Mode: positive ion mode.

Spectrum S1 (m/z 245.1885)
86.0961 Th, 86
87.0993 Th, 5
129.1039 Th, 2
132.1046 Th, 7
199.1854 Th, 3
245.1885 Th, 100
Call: [M+H]+ of C12H24N2O3; a weak lead is H-Leu-Ile-OH, CCC(C)C(NC(=O)C(N)CC(C)C)C(=O)O or something close to it. Likely class: Carboxylic acids and derivatives. (p = 0.51). RT = 125 s.
Ranked candidates for C12H24N2O3 [M+H]+: Isoleucylisoleucine, CCC(C)C(N)C(=O)NC(C(=O)O)C(C)CC: 0.06 | Leucylleucine, CC(C)CC(N)C(=O)NC(CC(C)C)C(=O)O: 0.05 | H-Leu-Ile-OH, CCC(C)C(NC(=O)C(N)CC(C)C)C(=O)O: 0.05 | H-Ile-Leu-OH, CCC(C)C(N)C(=O)NC(CC(C)C)C(=O)O: 0.04 | none of these: 0.80
Annotated peaks: 86.0961 C5H12N+ | 132.1046 C6H14NO2+ | 245.1885 C12H25N2O3+ (precursor)

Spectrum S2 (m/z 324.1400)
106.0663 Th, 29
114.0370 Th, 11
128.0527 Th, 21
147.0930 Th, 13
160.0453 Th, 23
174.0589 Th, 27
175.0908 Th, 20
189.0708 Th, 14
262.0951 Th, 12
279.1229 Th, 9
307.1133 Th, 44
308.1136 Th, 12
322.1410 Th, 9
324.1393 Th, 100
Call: [M+H]+ of C15H21N3O3S; best candidate, uncertain: CC1(C)SC(CNC(=O)C(N)c2ccccc2)NC1C(=O)O. Likely class: Carboxylic acids and derivatives. (p = 0.65). RT = 125 s.
Ranked candidates for C15H21N3O3S [M+H]+: CC1(C)SC(CNC(=O)C(N)c2ccccc2)NC1C(=O)O: 0.65 | none of these: 0.35
Annotated peaks: 106.0663 C7H8N+ | 114.0370 C5H8NS+ | 128.0527 C6H10NS+ | 147.0930 C9H11N2+ | 160.0453 C6H10NO2S+ | 174.0589 C7H12NO2S+ | 175.0908 C7H15N2OS+ | 189.0708 C7H13N2O2S+ | 307.1133 C15H19N2O3S+ (NH3 lost) | 324.1393 C15H22N3O3S+ (precursor)

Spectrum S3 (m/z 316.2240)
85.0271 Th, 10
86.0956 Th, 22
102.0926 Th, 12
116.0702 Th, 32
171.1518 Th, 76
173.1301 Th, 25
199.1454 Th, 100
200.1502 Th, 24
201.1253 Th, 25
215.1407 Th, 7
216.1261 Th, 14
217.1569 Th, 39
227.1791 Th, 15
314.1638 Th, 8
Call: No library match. Candidate ion formulas, none certain: C15H30N3O4+ 0.30. Small ions: 116.0702 C5H10NO2+, 86.0956 C5H12N+. RT = 125 s

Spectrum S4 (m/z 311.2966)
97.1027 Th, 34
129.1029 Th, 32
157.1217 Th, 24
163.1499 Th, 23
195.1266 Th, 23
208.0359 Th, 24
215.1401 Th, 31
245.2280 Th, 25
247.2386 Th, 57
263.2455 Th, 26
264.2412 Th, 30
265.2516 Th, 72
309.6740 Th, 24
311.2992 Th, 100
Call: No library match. No formula scored well. Small ions: 97.1027 C7H13+. RT = 125 s

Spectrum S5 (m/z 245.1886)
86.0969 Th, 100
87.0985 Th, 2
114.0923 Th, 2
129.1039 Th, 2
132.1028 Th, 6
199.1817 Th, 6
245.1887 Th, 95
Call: [M+H]+ of C12H24N2O3; a weak lead is H-Leu-Ile-OH, CCC(C)C(NC(=O)C(N)CC(C)C)C(=O)O or something close to it. Likely class: Carboxylic acids and derivatives. (p = 0.51). RT = 126 s.
Ranked candidates for C12H24N2O3 [M+H]+: Isoleucylisoleucine, CCC(C)C(N)C(=O)NC(C(=O)O)C(C)CC: 0.06 | Leucylleucine, CC(C)CC(N)C(=O)NC(CC(C)C)C(=O)O: 0.05 | H-Leu-Ile-OH, CCC(C)C(NC(=O)C(N)CC(C)C)C(=O)O: 0.05 | H-Ile-Leu-OH, CCC(C)C(N)C(=O)NC(CC(C)C)C(=O)O: 0.04 | none of these: 0.80
Annotated peaks: 86.0969 C5H12N+ | 132.1028 C6H14NO2+ | 199.1817 C11H23N2O+ (CH2O2 lost) | 245.1887 C12H25N2O3+ (precursor)

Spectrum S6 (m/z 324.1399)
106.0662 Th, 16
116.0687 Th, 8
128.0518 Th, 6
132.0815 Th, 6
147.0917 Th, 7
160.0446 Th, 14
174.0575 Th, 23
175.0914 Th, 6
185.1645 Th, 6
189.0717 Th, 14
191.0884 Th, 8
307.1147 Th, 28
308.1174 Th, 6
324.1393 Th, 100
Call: Likely formula C15H21N3O3S ([M+H]+, ion C15H22N3O3S+). (p = 0.75). RT = 126 s.
Ranked candidates for C15H21N3O3S [M+H]+: CC1(C)SC(CNC(=O)C(N)c2ccccc2)NC1C(=O)O: 0.38 | CC1(C)CNC(C(NC(=O)C(N)c2ccccc2)C(=O)O)S1 (in silico): 0.04 | CC1C(=O)Nc2ccccc2CN1S(=O)(=O)N1CCCCC1: 0.03 | none of these: 0.55
Annotated peaks: 106.0662 C7H8N+ | 128.0518 C9H6N+ | 132.0815 C9H10N+ | 147.0917 C9H11N2+ | 160.0446 C6H10NO2S+ | 174.0575 C10H8NO2+ | 175.0914 C7H15N2OS+ | 189.0717 C7H13N2O2S+ | 307.1147 C15H19N2O3S+ (NH3 lost) | 324.1393 C15H22N3O3S+ (precursor)

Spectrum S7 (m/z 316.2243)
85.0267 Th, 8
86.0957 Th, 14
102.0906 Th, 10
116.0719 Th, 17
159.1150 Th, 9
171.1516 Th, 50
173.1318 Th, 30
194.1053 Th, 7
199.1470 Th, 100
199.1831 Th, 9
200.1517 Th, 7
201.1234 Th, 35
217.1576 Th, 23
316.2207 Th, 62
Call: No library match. Candidate ion formulas, none certain: C15H30N3O4+ 0.21. Small ions: 116.0719 C5H10NO2+, 86.0957 C5H12N+. RT = 126 s

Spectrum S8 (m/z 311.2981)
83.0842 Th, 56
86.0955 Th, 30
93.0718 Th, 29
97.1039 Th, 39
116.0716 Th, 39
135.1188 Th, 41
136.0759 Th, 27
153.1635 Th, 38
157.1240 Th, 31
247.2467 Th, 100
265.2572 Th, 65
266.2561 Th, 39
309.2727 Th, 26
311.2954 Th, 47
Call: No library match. No formula scored well. Mass differences fit C2H6O to 265.2572. Small ions: 93.0718 C7H9+, 86.0955 C5H12N+. RT = 126 s

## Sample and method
Species: Mus musculus
Mass spectrometer: maXis
Preparation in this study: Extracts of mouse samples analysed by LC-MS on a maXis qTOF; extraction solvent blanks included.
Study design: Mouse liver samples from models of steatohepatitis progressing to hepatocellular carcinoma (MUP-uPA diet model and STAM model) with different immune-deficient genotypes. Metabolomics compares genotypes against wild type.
Sample: model: MUP-uPA; genotype: Cd8a knockout
Data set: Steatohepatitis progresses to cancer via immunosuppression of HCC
